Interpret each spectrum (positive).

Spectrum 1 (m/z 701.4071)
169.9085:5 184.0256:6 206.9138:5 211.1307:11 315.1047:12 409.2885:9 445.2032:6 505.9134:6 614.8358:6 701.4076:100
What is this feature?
Ion formula C34H62NaO13+; adduct and structure open. This scan alone may not settle the call. Retention time: 8.2 min.

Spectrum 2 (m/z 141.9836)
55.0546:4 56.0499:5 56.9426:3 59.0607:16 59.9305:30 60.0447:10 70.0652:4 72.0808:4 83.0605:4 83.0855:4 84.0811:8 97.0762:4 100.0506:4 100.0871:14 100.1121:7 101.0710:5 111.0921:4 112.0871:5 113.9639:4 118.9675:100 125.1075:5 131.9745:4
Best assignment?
Likely inorganic or metal-containing ion. This scan alone may not settle the call. Retention time: 8.8 min.

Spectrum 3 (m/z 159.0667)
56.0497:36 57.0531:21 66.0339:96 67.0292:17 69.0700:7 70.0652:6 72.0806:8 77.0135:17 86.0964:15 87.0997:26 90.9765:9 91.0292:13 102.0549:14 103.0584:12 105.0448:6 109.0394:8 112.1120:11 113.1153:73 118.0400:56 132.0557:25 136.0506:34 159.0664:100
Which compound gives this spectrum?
Ion formula probably C8H7N4+. Possibly formed in the source. Retention time: 9.9 min.

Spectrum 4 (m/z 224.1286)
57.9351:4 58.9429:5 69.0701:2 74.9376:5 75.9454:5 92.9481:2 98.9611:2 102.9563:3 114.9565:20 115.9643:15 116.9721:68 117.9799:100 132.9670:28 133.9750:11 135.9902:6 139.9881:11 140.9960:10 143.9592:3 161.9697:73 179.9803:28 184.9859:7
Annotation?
Likely inorganic or metal-containing ion. Retention time: 8.3 min.

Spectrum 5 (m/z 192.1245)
68.0495:12[C4H6N+] 103.0544:9 105.0699:13 108.0557:14[C5H6N3+] 109.0761:18[C6H9N2+] 110.0714:30[C5H8N3+] 111.0793:16 112.0871:16[C5H10N3+] 119.0494:8 120.0809:32 122.0712:7[C6H8N3+] 124.0873:11[C6H10N3+] 125.0822:9[C5H9N4+] 126.0660:7 134.0714:13[C7H8N3+] 146.0964:100 149.0822:33[C7H9N4+] 150.1025:11[C8H12N3+] 151.0975:29[C7H11N4+] 152.1064:7 175.0977:15[C9H11N4+] 192.1243:58[C9H14N5+ precursor]
What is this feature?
Ion formula probably C9H14N5+. Retention time: 9.7 min.

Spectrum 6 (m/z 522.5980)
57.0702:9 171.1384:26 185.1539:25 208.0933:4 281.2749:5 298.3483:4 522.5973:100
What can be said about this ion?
Ion formula C36H76N+; adduct and structure open. Retention time: 8.9 min.

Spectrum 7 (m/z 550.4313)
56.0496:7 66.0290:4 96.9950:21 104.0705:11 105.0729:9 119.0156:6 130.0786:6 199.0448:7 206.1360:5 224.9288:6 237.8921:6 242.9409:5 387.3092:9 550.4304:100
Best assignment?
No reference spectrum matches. Formula: undetermined. Fragments with one fitting formula: 104.0705 C4H10NO2+, 56.0496 C3H6N+. Retention time: 8.2 min.

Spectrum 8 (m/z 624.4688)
57.0702:9[C4H9+] 71.0856:10[C5H11+] 81.0701:4 185.1538:100[C11H21O2+] 624.4683:49[C32H66NO10+ precursor]
What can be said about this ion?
[M+NH4]+ of C32H62O10; best candidate, uncertain: CCCCCCCCC(=O)OCCOCCOCCOCCOCCOCCOCCOC(=O)CCCCCCCC. Likely class: Fatty Acyls. Retention time: 9.0 min.
Structure candidates for C32H62O10 [M+NH4]+, most likely first: CCCCCCCCC(=O)OCCOCCOCCOCCOCCOCCOCCOC(=O)CCCCCCCC (0.51) | other (0.49)

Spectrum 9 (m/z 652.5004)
55.0546:11[C4H7+] 57.0702:2 67.0544:5[C5H7+] 69.0700:13[C5H9+] 81.0700:8[C6H9+] 83.0857:6[C6H11+] 89.0597:20 93.0699:3 95.0857:7[C7H11+] 97.1015:3 99.0446:3 107.0861:3 109.1012:5[C8H13+] 121.1009:2 133.0862:6 309.2790:100[C20H37O2+] 635.4746:14[C34H67O10+] 652.4996:91[C34H70NO10+ precursor]
Identity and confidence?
Tentatively CCCCCCCCC=CCCCCCCCC(=O)OCCOCCOCCOCCOCCOCCOCCOCCO or a related isomer (C34H66O10, [M+NH4]+). Likely class: Fatty Acyls. Retention time: 9.1 min.
Structure candidates for C34H66O10 [M+NH4]+, most likely first: CCCCCCCCC=CCCCCCCCC(=O)OCCOCCOCCOCCOCCOCCOCCOCCO (0.67) | other (0.33)

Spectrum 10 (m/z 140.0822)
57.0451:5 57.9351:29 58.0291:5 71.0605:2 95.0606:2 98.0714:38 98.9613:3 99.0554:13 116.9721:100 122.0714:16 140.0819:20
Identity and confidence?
C6H10N3O+; most likely C6H9N3O as [M+H]+. No structure assigned. Some main peaks are unassigned, so the spectrum may be mixed. Retention time: 8.6 min.

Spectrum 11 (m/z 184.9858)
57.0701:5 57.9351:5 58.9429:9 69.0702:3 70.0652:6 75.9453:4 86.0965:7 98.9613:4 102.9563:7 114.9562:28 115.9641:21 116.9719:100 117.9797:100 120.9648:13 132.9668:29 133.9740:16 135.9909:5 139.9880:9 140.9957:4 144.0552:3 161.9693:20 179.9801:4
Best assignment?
Likely inorganic or metal-containing ion. Retention time: 10.0 min.

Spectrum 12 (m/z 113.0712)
54.0342:6[C3H4N+] 55.0181:5[C3H3O+] 58.0655:3[C3H8N+] 59.0607:20[C2H7N2+] 60.0446:2 68.0496:7[C4H6N+] 69.0449:43[C3H5N2+] 70.0289:4[C3H4NO+] 70.0653:9[C4H8N+] 71.0492:2 72.0444:6[C3H6NO+] 72.0808:6 83.0604:56[C4H7N2+] 89.0019:3 90.0009:10 95.0606:9[C5H7N2+] 96.0809:12 99.0060:20 113.0711:100[C5H9N2O+ precursor]
Best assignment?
C5H9N2O+; most likely C5H8N2O as [M+H]+. No structure assigned. Retention time: 8.3 min.

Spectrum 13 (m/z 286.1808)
55.0440:3 93.0366:4 146.0608:4[C9H8NO+] 175.0632:13[C10H9NO2+•] 186.0548:20[C11H8NO2+] 188.0709:6[C11H10NO2+] 229.8937:6 234.8982:7 237.8378:4 245.1289:7 262.8943:8 286.1802:100[C18H24NO2+ precursor]
Annotation?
C18H24NO2+; most likely C18H23NO2 as [M+H]+. No structure assigned. Likely class: Quinolines and derivatives. This scan alone may not settle the call. Retention time: 8.4 min.
Structure candidates for C18H23NO2 [M+H]+, most likely first: 1-hydroxy-2-(non-1-en-1-yl)quinolin-4-one, CCCCCCCC=Cc1cc(=O)c2ccccc2n1O (0.28) | CCCCCCCC=Cc1[nH]c2ccccc2c(=O)c1O (in silico) (0.10) | other (0.62)

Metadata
Organism or sample type: Pseudomonas aeruginosa
Acquired on: Q Exactive
Preparation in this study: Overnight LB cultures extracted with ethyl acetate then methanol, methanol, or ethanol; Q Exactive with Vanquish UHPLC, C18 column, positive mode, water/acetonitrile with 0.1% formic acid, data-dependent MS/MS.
Extract: methanol
Health: cystic fibrosis clinical isolate
Material: culture
Strain: isolate VVP6
Medium: Lysogeny Broth (LB)
Dataset: P aeruginosa specialized metabolome
